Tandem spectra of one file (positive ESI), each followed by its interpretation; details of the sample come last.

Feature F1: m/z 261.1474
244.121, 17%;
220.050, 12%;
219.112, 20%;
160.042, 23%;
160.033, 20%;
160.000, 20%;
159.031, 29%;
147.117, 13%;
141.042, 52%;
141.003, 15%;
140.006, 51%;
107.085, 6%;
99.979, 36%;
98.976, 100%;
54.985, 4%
Precursor loses NH3 to 244.121. Fragments with one fitting formula: 147.117 C11H15+, 107.085 C8H11+. No formula scored well. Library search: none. RT = 546 s

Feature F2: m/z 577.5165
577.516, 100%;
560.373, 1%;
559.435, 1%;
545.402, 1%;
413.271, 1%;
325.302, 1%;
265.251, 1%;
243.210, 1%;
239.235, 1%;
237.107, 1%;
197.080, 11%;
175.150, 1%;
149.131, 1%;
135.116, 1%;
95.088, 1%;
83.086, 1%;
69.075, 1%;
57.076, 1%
Formula candidates: C37H69O4+ 0.51. Under C37H69O4+: fragments: 265.251 C18H33O+, 243.210 C18H27+, 197.080 C10H13O4+, 175.150 C13H19+, 83.086 C6H11+. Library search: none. RT = 556 s

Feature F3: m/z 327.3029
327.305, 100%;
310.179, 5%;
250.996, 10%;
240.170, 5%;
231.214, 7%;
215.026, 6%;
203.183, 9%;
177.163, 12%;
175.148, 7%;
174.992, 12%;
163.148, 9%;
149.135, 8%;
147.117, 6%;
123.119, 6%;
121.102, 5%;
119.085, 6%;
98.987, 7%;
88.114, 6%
Best ion formula, uncertain: C24H39+. RT = 569 s

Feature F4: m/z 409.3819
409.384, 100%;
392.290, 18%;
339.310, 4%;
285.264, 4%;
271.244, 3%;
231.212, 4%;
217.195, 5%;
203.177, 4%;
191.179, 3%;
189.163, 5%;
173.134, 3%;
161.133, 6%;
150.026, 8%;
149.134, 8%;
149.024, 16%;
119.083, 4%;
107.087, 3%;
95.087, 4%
Best ion formula, uncertain: C30H49+. RT = 569 s

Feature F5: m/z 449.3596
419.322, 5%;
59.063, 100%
Best ion formula, uncertain: C28H49O4+. May be an in-source fragment. RT = 579 s

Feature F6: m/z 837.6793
837.677, 100% [C47H95N2NaO6P+ (precursor)];
778.605, 22% [C44H86NNaO6P+];
654.613, 12%;
652.538, 2%;
184.072, 1%
Likely the lipid SM 42:1;O2 (C47H95N2O6P, [M+Na]+). Confidence 0.77. RT = 580 s

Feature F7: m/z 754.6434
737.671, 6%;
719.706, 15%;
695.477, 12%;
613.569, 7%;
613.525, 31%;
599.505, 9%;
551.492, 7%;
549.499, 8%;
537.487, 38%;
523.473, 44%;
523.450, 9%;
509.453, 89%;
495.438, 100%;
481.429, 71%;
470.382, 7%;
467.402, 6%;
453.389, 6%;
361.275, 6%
Formula candidates: C45H89NO5P+ 0.11. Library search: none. RT = 585 s

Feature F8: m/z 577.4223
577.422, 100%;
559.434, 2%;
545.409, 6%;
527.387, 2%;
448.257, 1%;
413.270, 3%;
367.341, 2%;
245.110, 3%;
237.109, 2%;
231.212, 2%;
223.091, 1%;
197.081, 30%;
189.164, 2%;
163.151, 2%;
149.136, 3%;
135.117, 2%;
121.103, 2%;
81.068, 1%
Fragments with one fitting formula: 135.117 C10H15+, 121.103 C9H13+. No formula scored well. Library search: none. RT = 600 s

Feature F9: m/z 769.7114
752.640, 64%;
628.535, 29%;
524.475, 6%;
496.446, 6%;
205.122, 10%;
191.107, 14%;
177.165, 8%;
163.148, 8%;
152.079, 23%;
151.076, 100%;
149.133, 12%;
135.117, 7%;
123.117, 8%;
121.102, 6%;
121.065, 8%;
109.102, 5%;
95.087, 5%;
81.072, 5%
Fragments with one fitting formula: 163.148 C12H19+, 149.133 C11H17+, 135.117 C10H15+, 123.117 C9H15+, 121.102 C9H13+, 109.102 C8H13+. No formula scored well. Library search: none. RT = 605 s

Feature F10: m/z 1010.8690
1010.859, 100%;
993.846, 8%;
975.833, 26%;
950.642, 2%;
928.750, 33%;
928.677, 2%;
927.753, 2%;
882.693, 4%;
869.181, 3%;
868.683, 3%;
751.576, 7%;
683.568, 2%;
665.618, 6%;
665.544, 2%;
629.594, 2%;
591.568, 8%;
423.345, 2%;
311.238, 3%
Precursor loses NH3 to 993.846, H2O + NH3 to 975.833. No formula scored well. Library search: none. RT = 616 s

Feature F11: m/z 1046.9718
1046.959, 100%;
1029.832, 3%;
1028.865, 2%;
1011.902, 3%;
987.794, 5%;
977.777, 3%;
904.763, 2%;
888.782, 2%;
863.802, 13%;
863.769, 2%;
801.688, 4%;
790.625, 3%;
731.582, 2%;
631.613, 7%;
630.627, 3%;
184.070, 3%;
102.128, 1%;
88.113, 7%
Fragments with one fitting formula: 102.128 C6H16N+, 88.113 C5H14N+. No formula scored well. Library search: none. RT = 617 s

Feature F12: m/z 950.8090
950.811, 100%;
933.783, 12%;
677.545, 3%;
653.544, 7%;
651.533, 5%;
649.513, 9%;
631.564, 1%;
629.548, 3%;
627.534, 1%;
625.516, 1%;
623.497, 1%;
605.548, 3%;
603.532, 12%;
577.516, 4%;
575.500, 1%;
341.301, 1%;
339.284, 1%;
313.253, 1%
Ion formula C61H108NO6+; adduct and structure open. RT = 625 s

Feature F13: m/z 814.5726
814.567, 100% [C46H82NNaO7P+ (precursor)];
771.486, 2%;
755.498, 21% [C43H73NaO7P+];
673.508, 3%;
631.502, 5%;
629.543, 2%;
628.546, 1%;
609.525, 1%;
197.079, 1%;
185.076, 2%;
184.073, 16%
Ion C46H82NNaO7P+, likely [M+Na]+ of C46H82NO7P; structure open. Likely class: Glycerophospholipids. Confidence 0.80. RT = 675 s

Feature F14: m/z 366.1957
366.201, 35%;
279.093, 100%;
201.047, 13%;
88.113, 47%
Formula candidates: C25H24N3+ 0.69. Under C25H24N3+: fragment formulas: 279.093 C20H11N2+, 88.113 C5H14N+. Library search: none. RT = 703 s

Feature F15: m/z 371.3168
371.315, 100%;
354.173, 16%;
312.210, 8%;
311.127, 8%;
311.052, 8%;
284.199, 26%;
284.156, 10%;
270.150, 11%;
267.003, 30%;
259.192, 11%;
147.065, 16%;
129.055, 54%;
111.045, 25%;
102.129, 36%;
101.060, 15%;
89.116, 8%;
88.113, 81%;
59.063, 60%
Best ion formula, uncertain: C22H43O4+. RT = 768 s

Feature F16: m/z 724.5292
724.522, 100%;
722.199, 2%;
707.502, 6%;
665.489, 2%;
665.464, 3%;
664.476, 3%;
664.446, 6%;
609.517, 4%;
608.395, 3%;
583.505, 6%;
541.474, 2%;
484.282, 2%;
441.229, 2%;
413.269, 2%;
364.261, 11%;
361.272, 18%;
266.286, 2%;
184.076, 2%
Precursor loses NH3 to 707.502. No formula scored well. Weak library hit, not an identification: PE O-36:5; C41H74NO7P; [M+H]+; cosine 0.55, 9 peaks. RT = 795 s

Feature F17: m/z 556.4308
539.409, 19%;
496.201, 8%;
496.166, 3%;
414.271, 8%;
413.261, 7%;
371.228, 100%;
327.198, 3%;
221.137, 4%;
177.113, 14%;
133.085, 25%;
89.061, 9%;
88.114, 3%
Precursor loses NH3 to 539.409. Fragments with one fitting formula: 89.061 C4H9O2+. No formula scored well. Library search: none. RT = 829 s

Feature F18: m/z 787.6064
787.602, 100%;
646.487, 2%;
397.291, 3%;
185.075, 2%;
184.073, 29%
Best ion formula, uncertain: C44H85NO8P+. The selected precursor is its M+1 isotope peak. Confidence 0.76. RT = 838 s

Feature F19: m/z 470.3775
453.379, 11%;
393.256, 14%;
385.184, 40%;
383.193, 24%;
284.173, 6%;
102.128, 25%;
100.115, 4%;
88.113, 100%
Fragments with one fitting formula: 102.128 C6H16N+, 88.113 C5H14N+. No formula scored well. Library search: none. RT = 885 s

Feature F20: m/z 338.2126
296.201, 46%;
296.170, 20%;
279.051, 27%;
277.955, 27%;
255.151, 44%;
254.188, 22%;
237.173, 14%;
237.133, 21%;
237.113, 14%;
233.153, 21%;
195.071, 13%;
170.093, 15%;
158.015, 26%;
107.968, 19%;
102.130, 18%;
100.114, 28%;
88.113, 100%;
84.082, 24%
Precursor loses C2H2O to 296.201. Fragments with one fitting formula: 88.113 C5H14N+. No formula scored well. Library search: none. RT = 892 s

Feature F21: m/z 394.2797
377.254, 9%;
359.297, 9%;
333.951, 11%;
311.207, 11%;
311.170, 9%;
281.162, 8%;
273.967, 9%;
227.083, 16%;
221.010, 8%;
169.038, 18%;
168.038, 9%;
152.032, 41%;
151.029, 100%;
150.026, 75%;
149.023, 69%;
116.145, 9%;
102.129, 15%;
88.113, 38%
Fragments with one fitting formula: 102.129 C6H16N+, 88.113 C5H14N+. No formula scored well. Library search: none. RT = 894 s

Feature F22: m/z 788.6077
788.614, 100% [C44H87NO8P+ (precursor)];
745.475, 1%;
647.501, 4% [C36H72O7P+];
603.533, 6% [C39H71O4+];
398.298, 1%;
185.076, 1%;
184.073, 18%
Likely the lipid PC 36:1 (C44H86NO8P, [M+H]+). Confidence 0.89. RT = 948 s

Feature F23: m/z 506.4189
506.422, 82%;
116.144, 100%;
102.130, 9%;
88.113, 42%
Formula candidates: C31H56NO4+ 0.71. Top candidate: [M+H]+ of C31H55NO4. Under C31H56NO4+: assigned ions: 116.144 C7H18N+, 88.113 C5H14N+. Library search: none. RT = 996 s

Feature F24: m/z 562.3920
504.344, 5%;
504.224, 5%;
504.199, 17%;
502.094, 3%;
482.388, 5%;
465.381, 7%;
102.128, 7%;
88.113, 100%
Fragments with one fitting formula: 102.128 C6H16N+, 88.113 C5H14N+. Formula candidates: C29H56NO9+ 0.26. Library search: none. RT = 1042 s

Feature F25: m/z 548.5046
548.501, 96% [C35H66NO3+ (precursor)];
531.475, 16% [C35H63O3+];
489.255, 12%;
475.413, 100% [C31H55O3+];
419.352, 84% [C27H47O3+];
317.106, 5%;
205.122, 4%;
167.071, 21% [C9H11O3+];
163.112, 7% [C11H15O+];
149.060, 40% [C9H9O2+];
107.050, 20% [C7H7O+];
102.130, 7%;
88.114, 7%
[M+NH4]+ of C35H62O3; probably Irganox 1076, CCCCCCCCCCCCCCCCCCOC(=O)CCc1cc(C(C)(C)C)c(O)c(C(C)(C)C)c1 or a near isomer. Confidence 0.90. RT = 1046 s.
Ranked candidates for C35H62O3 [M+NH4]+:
Irganox 1076, CCCCCCCCCCCCCCCCCCOC(=O)CCc1cc(C(C)(C)C)c(O)c(C(C)(C)C)c1 (0.41)
not listed (0.59)

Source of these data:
Organism: Mus musculus
Genotype: db/m
Material: kidney
Health: control
Enos background: +/+
Study: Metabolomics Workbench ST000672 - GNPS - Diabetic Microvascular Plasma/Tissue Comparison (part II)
